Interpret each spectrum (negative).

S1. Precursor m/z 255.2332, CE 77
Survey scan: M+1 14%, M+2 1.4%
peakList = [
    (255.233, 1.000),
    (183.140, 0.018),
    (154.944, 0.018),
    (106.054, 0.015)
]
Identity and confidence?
Composition C16H31O2-; not identified further. May be an in-source fragment. tR 2.0 min.

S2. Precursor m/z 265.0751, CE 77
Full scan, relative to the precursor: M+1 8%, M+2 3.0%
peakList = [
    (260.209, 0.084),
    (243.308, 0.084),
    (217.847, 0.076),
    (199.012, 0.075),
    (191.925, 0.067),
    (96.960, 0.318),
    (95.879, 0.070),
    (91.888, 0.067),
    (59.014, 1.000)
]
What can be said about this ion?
Best ion formula, uncertain: C10H17O6S-. Estimated probability 0.51. tR 2.0 min.
Annotated peaks: m/z 96.960 HO4S- (loss of C10H16O2); m/z 59.014 C2H3O2-

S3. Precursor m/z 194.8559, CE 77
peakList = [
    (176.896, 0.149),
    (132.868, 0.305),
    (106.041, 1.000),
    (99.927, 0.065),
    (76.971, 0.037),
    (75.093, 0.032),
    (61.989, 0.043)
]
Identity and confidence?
Reads as inorganic or metal-containing ion. This scan alone may not settle the call. Estimated probability 0.78. The spectrum may be mixed. tR 2.0 min.

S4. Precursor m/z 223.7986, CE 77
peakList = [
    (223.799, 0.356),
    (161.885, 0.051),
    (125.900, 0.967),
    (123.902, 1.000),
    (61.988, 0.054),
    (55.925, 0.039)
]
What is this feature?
Reads as inorganic or metal-containing ion. Estimated probability 0.80. tR 2.0 min.

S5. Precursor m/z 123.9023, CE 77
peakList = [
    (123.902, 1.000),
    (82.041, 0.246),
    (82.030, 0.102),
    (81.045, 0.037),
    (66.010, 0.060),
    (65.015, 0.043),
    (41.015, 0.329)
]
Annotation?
No confident formula. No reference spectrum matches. The spectrum may be mixed. tR 2.0 min.

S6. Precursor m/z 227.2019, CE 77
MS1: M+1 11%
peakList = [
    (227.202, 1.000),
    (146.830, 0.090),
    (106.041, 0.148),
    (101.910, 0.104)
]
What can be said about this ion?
Best ion formula, uncertain: C14H27O2-. May be an in-source fragment. tR 2.0 min.

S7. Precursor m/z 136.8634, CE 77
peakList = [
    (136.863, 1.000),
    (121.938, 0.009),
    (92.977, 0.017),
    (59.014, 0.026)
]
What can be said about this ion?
Reads as inorganic or metal-containing ion. This scan alone may not settle the call. Estimated probability 0.78. tR 2.0 min.

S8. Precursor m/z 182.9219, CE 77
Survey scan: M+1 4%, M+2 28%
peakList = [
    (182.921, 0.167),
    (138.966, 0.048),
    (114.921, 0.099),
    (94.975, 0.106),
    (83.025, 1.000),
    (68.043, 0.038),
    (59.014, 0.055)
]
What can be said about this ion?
No confident formula. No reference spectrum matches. tR 2.0 min.

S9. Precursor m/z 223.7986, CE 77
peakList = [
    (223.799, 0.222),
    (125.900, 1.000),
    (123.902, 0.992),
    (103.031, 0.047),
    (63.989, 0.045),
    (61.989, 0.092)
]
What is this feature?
Reads as inorganic or metal-containing ion. Estimated probability 0.80. tR 2.1 min.

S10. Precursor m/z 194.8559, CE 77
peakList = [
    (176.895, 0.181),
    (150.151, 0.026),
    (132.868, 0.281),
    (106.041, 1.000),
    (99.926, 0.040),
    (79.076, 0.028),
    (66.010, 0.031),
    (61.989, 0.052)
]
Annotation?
Reads as inorganic or metal-containing ion. This scan alone may not settle the call. Estimated probability 0.78. The spectrum may be mixed. tR 2.1 min.

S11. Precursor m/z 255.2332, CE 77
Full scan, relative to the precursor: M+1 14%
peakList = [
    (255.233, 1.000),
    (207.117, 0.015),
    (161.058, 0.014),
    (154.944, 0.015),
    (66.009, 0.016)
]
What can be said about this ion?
Composition C16H31O2-; not identified further. May be an in-source fragment. tR 2.1 min.

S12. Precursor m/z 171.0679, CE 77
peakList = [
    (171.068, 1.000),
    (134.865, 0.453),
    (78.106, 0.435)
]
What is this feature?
Best ion formula, uncertain: C9H7N4-. This scan alone may not settle the call. The spectrum may be mixed. tR 2.1 min.

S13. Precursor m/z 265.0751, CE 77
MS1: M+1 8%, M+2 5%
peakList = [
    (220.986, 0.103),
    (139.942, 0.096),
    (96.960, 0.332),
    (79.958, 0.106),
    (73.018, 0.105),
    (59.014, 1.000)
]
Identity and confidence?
Ion C10H17O6S-, likely [M-H]- of C10H18O6S; structure open. This scan alone may not settle the call. Estimated probability 0.74. tR 2.1 min.
Annotated peaks: m/z 96.960 HO4S- (loss of C10H16O2); m/z 59.014 C2H3O2-

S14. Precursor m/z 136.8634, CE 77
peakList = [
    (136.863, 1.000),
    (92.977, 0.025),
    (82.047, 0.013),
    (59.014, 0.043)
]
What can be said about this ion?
Reads as inorganic or metal-containing ion. This scan alone may not settle the call. Estimated probability 0.78. tR 2.1 min.

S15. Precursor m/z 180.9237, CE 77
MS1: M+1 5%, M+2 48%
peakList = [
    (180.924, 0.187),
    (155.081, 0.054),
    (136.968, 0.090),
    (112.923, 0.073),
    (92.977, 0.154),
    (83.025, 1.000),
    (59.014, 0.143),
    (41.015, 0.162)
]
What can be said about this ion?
No confident formula. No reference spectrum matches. tR 2.1 min.

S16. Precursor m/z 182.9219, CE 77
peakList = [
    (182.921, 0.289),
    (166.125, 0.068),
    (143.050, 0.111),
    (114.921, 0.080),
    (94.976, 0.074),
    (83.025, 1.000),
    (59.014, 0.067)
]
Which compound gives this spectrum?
No confident formula. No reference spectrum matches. tR 2.1 min.

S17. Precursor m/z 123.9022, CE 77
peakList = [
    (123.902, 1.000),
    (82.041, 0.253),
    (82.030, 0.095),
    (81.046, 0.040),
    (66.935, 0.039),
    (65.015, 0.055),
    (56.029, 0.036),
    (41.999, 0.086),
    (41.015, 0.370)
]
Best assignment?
No confident formula. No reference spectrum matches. The spectrum may be mixed. tR 2.1 min.

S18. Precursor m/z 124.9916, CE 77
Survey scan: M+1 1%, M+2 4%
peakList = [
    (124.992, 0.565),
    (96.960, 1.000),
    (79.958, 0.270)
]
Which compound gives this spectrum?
Likely Ethyl sulfate, CCOS(=O)(=O)O (C2H6O4S, [M-H]-). Likely class: Organic sulfuric acids and derivatives. Estimated probability 0.80. tR 2.1 min.
Annotated peaks: m/z 124.992 precursor; m/z 96.960 HO4S- hydrogen sulfate
Chance of each structure for C2H6O4S [M-H]-: 0.80 Ethyl sulfate, CCOS(=O)(=O)O; 0.20 something else

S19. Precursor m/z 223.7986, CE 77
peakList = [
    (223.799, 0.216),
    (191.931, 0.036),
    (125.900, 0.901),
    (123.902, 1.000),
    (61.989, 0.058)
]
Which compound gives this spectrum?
Reads as inorganic or metal-containing ion. Estimated probability 0.80. tR 2.1 min.

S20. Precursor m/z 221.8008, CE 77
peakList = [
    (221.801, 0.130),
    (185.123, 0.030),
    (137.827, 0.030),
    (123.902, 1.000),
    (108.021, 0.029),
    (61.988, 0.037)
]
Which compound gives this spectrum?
Reads as inorganic or metal-containing ion. Estimated probability 0.65. tR 2.1 min.

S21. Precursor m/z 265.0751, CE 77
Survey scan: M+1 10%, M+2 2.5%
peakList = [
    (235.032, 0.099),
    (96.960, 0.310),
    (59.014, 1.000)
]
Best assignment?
Best ion formula, uncertain: C10H17O6S-. Estimated probability 0.78. tR 2.1 min.
Annotated peaks: m/z 96.960 HO4S- (loss of C10H16O2); m/z 59.014 C2H3O2-

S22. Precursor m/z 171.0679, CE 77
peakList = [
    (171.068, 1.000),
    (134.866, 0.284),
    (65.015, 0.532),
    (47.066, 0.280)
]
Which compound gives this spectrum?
Best ion formula, uncertain: C9H7N4-. The spectrum may be mixed. tR 2.1 min.

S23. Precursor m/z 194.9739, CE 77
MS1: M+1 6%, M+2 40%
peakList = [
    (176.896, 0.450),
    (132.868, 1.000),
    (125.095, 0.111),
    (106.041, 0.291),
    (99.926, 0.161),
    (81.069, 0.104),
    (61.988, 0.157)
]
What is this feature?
Reads as inorganic or metal-containing ion. Estimated probability 0.80. tR 2.1 min.

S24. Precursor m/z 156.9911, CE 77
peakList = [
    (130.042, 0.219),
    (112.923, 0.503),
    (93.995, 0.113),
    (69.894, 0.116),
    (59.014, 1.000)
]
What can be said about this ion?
Precursor loses H3PO4 to 59.014. No confident formula. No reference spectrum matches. The spectrum may be mixed. tR 2.1 min.

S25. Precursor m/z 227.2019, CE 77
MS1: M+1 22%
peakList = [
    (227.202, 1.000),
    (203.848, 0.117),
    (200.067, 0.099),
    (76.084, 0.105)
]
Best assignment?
Best ion formula, uncertain: C14H27O2-. May be an in-source fragment. tR 2.1 min.

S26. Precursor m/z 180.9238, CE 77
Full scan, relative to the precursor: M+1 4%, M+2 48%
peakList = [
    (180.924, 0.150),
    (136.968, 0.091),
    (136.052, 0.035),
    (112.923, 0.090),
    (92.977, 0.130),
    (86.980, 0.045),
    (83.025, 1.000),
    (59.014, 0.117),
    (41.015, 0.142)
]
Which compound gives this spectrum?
No confident formula. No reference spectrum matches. tR 2.2 min.

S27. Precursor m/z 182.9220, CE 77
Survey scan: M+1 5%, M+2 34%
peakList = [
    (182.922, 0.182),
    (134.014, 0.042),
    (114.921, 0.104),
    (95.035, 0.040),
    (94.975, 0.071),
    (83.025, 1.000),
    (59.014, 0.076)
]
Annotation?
No confident formula. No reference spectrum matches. tR 2.2 min.

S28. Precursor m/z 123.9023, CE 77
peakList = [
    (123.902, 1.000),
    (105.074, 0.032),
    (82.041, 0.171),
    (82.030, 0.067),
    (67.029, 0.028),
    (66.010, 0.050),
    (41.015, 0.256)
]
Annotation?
No confident formula. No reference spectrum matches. tR 2.2 min.

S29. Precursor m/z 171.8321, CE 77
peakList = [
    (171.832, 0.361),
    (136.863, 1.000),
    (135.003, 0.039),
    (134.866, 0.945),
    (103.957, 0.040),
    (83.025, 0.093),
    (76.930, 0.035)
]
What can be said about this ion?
Reads as inorganic or metal-containing ion. This scan alone may not settle the call. Estimated probability 0.78. tR 2.2 min.

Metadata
Mass spectrometer: Thermo Orbitrap Exploris 240
Sample: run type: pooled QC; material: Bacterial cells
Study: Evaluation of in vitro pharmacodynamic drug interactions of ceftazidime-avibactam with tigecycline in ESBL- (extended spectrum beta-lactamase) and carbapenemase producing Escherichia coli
